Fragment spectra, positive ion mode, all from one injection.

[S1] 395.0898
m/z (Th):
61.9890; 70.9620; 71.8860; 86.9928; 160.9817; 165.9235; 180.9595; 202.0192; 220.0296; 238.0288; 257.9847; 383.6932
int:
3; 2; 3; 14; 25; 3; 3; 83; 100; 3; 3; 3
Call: No confident formula. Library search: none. It comes off at 373 s.

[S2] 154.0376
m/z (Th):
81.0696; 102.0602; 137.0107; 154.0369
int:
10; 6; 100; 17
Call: Ion formula probably C7H5N3Na+. It comes off at 471 s.

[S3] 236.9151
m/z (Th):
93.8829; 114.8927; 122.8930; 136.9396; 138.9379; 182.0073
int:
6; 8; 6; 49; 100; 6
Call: Likely inorganic or metal-containing ion. It comes off at 312 s.

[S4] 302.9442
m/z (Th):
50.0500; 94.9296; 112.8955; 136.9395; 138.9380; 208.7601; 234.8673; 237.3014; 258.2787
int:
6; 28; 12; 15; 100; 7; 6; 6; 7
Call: Likely inorganic or metal-containing ion. It comes off at 312 s.

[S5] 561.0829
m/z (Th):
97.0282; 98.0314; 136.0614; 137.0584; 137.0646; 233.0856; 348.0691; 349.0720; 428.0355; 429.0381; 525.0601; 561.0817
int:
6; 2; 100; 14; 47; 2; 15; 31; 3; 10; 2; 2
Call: Small ions: 136.0614 C5H6N5+, 97.0282 C5H5O2+. No confident formula. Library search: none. It comes off at 396 s.

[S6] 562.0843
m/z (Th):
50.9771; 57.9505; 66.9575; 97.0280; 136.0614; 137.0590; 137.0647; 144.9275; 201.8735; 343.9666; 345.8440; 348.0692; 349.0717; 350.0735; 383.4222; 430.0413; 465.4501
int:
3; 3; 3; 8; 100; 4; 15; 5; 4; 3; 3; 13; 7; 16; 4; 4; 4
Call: Small ions: 136.0614 C5H6N5+, 97.0280 C5H5O2+. No confident formula. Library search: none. It comes off at 398 s.

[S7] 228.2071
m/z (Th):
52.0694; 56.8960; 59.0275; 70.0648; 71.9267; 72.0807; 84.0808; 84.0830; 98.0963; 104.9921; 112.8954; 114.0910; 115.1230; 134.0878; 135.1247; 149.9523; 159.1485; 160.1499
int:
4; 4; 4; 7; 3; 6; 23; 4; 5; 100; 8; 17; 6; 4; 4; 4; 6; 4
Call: Composition C12H26N3O+; not identified further. Another ion of the same compound would help confirm this. Much of the strong signal is not assigned to this ion. It comes off at 347 s.

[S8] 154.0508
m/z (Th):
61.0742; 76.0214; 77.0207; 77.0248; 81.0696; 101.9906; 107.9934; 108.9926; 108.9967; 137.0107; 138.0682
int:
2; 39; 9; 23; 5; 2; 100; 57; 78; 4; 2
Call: Mass differences fit C2H7N to 108.9926. No confident formula. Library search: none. It comes off at 507 s.

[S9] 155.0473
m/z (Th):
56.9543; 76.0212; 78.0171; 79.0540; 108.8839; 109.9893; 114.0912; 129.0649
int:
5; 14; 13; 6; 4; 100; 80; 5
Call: Mass differences fit C2H7N to 109.9893. Small ions: 79.0540 C6H7+. No confident formula. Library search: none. It comes off at 519 s.

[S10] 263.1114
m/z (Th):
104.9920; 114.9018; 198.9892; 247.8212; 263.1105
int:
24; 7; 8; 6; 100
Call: Composition C10H16N4NaO3+; not identified further. Another ion of the same compound would help confirm this. It comes off at 441 s.

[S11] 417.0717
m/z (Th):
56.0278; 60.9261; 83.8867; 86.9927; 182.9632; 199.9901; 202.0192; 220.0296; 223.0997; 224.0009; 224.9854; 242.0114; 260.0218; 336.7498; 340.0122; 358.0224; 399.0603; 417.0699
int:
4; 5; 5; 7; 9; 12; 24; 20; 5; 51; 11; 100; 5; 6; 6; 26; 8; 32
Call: Candidate ion formulas, none certain: C17H16F3N2O5S+, score 0.10. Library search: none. It comes off at 374 s.

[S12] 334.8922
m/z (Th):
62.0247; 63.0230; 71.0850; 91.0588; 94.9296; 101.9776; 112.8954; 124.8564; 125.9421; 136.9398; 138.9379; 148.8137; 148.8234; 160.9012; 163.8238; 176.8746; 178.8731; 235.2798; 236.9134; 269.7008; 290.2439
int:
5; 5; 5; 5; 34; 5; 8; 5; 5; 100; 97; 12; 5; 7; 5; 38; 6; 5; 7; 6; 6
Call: Likely inorganic or metal-containing ion. It comes off at 313 s.

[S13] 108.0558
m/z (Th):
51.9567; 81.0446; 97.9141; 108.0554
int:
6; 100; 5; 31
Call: Ion C5H6N3+, likely [M+H]+ of C5H5N3; structure open. It comes off at 512 s.
Chance of each structure for C5H5N3 [M+H]+: 2-(1H-imidazol-5-yl)acetonitrile, N#CCc1cnc[nH]1, p=10%; none of these, p=90%
Assigned peaks: 81.0446 C4H5N2+ loss of HCN; 108.0554 C5H6N3+ (precursor)

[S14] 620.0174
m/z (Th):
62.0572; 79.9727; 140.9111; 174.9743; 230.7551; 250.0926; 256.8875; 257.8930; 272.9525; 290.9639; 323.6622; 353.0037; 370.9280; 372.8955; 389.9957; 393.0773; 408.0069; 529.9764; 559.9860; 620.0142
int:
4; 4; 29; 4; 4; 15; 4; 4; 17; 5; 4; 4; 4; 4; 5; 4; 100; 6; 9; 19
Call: Ion formula probably C15H22KN5NaO14P2+. Another ion of the same compound would help confirm this. It comes off at 396 s.
Assigned peaks: 272.9525 C3H8NaO9P2+; 529.9764 C15H15KN3O12P2+ loss of H7N2NaO2; 620.0142 C15H22KN5NaO14P2+ (precursor)

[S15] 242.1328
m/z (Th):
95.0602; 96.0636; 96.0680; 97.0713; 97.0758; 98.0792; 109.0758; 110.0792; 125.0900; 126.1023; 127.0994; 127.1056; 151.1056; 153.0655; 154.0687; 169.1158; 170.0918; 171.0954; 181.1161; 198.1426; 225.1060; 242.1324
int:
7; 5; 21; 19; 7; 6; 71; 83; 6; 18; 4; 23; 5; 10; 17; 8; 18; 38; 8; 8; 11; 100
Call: Composition C10H17N4O3+; not identified further. What was isolated is the M+1 isotope of that ion. It comes off at 435 s.

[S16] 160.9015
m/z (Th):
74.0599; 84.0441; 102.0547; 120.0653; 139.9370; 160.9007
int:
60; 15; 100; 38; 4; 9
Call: No confident formula. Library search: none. It comes off at 344 s.

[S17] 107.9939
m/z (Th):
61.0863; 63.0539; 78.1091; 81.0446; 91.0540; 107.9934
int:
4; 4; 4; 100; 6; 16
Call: No confident formula. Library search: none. It comes off at 508 s.

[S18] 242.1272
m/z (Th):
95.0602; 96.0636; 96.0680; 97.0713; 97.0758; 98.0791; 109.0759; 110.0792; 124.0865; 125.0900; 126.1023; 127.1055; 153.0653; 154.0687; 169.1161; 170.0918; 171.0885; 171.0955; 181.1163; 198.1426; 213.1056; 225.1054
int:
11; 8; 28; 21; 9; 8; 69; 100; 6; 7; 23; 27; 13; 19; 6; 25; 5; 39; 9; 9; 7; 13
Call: Mass differences fit C6H10O4 to 96.0680. Small ions: 126.1023 C6H12N3+, 124.0865 C6H10N3+, 109.0759 C6H9N2+, 97.0758 C5H9N2+, 95.0602 C5H7N2+. No confident formula. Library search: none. It comes off at 440 s.

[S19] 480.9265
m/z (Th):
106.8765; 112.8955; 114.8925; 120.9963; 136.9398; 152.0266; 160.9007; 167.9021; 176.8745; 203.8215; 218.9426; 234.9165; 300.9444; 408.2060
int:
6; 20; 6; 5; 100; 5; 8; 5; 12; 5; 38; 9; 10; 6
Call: Likely inorganic or metal-containing ion. It comes off at 314 s.

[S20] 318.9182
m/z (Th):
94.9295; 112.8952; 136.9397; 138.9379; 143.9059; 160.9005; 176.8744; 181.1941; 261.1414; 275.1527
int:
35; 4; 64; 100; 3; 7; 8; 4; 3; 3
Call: Likely inorganic or metal-containing ion. It comes off at 312 s.

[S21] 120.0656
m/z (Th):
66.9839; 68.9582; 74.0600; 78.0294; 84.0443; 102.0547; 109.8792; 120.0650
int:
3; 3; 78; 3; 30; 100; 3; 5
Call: [M+H]+ of C4H9NO3; best candidate, uncertain: threonine, CC(O)C(N)C(=O)O. Class: Carboxylic acids and derivatives. It comes off at 289 s.
Chance of each structure for C4H9NO3 [M+H]+: threonine, CC(O)C(N)C(=O)O, p=63%; none of these, p=37%
Assigned peaks: 74.0600 C3H8NO+ loss of CH2O2; 84.0443 C4H6NO+ loss of 2 H2O; 102.0547 C4H8NO2+ loss of H2O; 120.0650 C4H10NO3+ (precursor)

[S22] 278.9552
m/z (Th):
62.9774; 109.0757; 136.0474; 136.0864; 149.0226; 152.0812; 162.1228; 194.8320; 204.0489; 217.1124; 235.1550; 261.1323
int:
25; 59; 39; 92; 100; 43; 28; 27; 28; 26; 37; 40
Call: No confident formula. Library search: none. It comes off at 428 s.

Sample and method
Instrument: Thermo Fusion
Material: metabolite standards
Method: positive ion mode
Run type: standard
Study: THSTI Mass Spectral Library for Metabolomics
